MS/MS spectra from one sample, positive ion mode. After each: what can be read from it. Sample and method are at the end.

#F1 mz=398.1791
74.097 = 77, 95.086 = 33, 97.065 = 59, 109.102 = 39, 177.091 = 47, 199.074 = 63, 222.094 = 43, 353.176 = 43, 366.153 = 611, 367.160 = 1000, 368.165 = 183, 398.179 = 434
Neutral losses: CH4O to 366.153. By mass alone: 97.065 C6H9O+, 74.097 C4H12N+. RT 367 s.

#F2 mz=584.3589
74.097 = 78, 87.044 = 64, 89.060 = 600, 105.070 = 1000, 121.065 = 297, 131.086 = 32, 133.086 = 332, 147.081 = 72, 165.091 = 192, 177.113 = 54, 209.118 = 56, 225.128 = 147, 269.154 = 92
Formula candidates: C34H50NO7+ (score 0.84, explains 94%). Under C34H50NO7+: fragment formulas: 269.154 C18H21O2+, 225.128 C16H17O+, 209.118 C12H17O3+, 165.091 C10H13O2+, 147.081 C10H11O+, 121.065 C8H9O+, 105.070 C8H9+, 87.044 C4H7O2+, 74.097 C4H12N+. RT 366 s.

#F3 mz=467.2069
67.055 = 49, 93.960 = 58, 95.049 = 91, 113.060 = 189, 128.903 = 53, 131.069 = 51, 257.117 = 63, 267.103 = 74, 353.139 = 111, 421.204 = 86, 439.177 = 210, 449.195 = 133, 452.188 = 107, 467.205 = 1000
Best ion formula, uncertain: C27H31O7+. Estimated probability 0.75. RT 367 s.
Chance of each structure for C27H32O8 [M+H-H2O]+: 17% Verrucarin J, CC1=CC(=O)OCC23CCC(C)=CC2OC2CC(OC(=O)C=CC=CC(=O)OCC1)C3(C)C21CO1 | 83% other
Peaks: 67.055 C5H7+ | 95.049 C6H7O+ | 113.060 C6H9O2+ | 257.117 C16H17O3+ | 267.103 C17H15O3+ | 353.139 C21H21O5+ (loss of C6H10O2) | 439.177 C25H27O7+ (loss of C2H4) | 467.205 precursor

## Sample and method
Organism: Homo sapiens
Instrument: Q Exactive
Preparation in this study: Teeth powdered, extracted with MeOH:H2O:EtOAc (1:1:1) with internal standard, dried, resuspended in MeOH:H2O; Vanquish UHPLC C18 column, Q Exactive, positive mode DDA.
Sample metadata: material: tooth crown (enamel and dentin); method: C18 LC-MS/MS positive mode DDA, Q Exactive; treatment: peroxymonosulfate bleaching
Data set: phase 3 300 human teeth samples
MassIVE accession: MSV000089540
